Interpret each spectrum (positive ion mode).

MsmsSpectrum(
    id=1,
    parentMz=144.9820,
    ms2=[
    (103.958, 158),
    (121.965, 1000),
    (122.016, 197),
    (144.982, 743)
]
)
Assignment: Reads as inorganic or metal-containing ion. Estimated probability 0.80. RT 375 s.

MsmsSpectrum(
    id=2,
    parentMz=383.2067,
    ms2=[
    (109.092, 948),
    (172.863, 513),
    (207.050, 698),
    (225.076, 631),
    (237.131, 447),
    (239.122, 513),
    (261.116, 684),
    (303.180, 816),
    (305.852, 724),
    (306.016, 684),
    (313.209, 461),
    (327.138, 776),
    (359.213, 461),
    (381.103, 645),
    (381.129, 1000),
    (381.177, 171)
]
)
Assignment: Best ion formula, uncertain: C20H31O7+. This ion alone may not settle the call. RT 376 s.

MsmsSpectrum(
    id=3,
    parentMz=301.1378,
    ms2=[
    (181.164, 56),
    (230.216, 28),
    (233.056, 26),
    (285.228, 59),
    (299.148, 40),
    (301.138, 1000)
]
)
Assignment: Best ion formula, uncertain: C16H22NaO4+. This scan alone may not settle the call. RT 377 s.

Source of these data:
MS platform: maXis
Run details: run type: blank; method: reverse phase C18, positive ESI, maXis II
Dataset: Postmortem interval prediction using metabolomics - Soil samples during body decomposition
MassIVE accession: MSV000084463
